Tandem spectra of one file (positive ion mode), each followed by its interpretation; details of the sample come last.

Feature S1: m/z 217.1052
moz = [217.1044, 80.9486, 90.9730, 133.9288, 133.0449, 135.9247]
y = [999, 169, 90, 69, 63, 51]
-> Reads as inorganic or metal-containing ion. This scan alone may not settle the call. (p = 0.70). RT = 604 s

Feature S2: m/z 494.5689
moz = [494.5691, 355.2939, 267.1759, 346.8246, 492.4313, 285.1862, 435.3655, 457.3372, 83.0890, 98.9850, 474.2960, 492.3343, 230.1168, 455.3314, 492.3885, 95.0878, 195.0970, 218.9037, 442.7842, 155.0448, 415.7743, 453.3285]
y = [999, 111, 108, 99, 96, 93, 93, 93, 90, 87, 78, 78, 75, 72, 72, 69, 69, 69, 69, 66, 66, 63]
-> Ion formula probably C34H72N+. This scan alone may not settle the call. RT = 606 s

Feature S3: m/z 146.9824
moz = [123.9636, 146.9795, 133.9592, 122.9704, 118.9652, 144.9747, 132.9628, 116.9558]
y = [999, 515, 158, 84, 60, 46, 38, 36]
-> Reads as inorganic or metal-containing ion. (p = 0.80). RT = 607 s

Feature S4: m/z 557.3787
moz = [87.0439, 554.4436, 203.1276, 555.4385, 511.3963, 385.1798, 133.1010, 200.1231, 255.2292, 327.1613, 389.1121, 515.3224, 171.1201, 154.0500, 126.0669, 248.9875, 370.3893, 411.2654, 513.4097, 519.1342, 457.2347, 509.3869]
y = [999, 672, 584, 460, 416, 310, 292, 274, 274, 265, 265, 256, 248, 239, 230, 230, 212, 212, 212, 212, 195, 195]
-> Fragments with one fitting formula: 154.0500 C7H8NO3+, 133.1010 C10H13+, 87.0439 C4H7O2+. RT = 608 s

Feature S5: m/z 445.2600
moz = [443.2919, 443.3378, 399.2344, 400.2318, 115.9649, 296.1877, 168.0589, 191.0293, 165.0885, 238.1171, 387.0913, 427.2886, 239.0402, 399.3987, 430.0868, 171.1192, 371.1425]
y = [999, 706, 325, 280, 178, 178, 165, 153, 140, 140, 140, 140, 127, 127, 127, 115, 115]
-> Ion formula probably C27H33N4O2+. This scan alone may not settle the call. RT = 610 s

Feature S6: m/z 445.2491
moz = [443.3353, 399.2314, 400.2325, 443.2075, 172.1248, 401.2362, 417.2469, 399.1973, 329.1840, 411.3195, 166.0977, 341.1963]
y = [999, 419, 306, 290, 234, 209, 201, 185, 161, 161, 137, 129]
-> Ion formula probably C28H33N2O3+. This scan alone may not settle the call. RT = 613 s

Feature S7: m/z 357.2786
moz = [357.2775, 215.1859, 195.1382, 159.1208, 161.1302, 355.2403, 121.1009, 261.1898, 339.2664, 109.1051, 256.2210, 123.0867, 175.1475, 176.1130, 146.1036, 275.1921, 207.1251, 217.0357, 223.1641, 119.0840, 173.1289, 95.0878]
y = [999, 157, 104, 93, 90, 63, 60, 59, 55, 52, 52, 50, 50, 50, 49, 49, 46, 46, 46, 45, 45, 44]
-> Ion formula probably C24H37O2+. RT = 616 s

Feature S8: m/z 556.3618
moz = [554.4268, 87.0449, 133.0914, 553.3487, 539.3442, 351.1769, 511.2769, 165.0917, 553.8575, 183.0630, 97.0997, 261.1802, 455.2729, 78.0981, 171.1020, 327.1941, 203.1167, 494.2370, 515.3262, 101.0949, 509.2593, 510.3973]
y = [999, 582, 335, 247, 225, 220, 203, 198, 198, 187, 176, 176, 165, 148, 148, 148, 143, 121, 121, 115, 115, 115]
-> Fragments with one fitting formula: 171.1020 C9H15O3+, 165.0917 C10H13O2+, 87.0449 C4H7O2+. RT = 617 s

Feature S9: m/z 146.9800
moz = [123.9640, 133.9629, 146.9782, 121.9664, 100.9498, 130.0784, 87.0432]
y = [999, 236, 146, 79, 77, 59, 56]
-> Ion formula probably C5H2N2NaS+. What was isolated is the M+2 isotope of that ion. RT = 618 s

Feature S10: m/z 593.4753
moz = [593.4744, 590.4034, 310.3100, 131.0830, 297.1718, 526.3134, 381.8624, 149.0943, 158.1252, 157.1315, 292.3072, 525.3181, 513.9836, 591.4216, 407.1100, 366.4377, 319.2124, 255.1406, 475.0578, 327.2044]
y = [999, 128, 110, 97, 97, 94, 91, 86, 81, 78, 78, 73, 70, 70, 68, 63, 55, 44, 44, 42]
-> Ion formula probably C36H65O6+. This scan alone may not settle the call. RT = 618 s

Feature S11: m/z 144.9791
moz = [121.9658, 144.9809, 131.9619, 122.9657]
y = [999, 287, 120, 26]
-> Reads as inorganic or metal-containing ion. This scan alone may not settle the call. (p = 0.64). RT = 621 s

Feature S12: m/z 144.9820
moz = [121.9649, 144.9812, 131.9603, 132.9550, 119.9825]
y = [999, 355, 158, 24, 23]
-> Reads as inorganic or metal-containing ion. (p = 0.80). RT = 623 s

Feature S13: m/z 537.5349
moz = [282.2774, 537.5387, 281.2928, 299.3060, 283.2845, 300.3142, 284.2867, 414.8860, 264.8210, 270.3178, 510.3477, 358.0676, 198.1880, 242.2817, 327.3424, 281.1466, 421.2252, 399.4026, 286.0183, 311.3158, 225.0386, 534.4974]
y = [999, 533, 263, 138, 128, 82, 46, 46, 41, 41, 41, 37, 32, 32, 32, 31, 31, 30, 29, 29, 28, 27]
assignment = ["C18H36NO+", "precursor", "", "C18H39N2O+", "", "", "", "", "", "", "", "", "", "", "", "", "", "", "", "", "", ""]
-> Tentatively N-[2-(hexadecanoylamino)ethyl]hexadecanamide, CCCCCCCCCCCCCCCC(=O)NCCNC(=O)CCCCCCCCCCCCCCC or a related isomer (C34H68N2O2, [M+H]+). Class: Fatty Acyls. This scan alone may not settle the call. (p = 0.53). RT = 624 s.
Structure candidates for C34H68N2O2 [M+H]+, most likely first: N-[2-(hexadecanoylamino)ethyl]hexadecanamide, CCCCCCCCCCCCCCCC(=O)NCCNC(=O)CCCCCCCCCCCCCCC: 53% | none of these: 47%

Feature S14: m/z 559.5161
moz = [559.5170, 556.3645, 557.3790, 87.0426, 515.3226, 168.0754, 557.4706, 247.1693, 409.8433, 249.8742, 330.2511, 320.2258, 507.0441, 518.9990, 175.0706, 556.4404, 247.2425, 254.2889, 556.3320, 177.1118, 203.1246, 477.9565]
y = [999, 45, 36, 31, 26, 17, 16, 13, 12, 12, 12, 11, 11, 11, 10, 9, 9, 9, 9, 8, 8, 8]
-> Ion formula probably C34H68N2NaO2+. This ion alone may not settle the call. RT = 625 s

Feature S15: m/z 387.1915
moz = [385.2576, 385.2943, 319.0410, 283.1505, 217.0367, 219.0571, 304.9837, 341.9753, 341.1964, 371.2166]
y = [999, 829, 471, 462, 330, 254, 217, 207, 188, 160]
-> Ion formula probably C21H27N2O5+. This scan alone may not settle the call. RT = 625 s

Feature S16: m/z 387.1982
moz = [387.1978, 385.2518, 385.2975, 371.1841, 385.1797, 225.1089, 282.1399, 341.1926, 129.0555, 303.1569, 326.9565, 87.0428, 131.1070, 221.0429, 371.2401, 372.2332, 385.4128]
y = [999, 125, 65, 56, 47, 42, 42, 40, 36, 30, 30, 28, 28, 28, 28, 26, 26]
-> Precursor loses CH2O2 to 341.1926. Fragments with one fitting formula: 131.1070 C7H15O2+. RT = 630 s

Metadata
Sample origin: Homo sapiens
MS platform: maXis
Preparation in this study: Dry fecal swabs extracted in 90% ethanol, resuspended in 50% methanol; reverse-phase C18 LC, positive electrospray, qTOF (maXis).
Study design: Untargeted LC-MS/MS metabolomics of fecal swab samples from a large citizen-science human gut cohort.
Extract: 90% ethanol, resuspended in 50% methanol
Clinical group: healthy
Material: feces
Title: AmericanGut3K dataset
Keywords: Fecal
MassIVE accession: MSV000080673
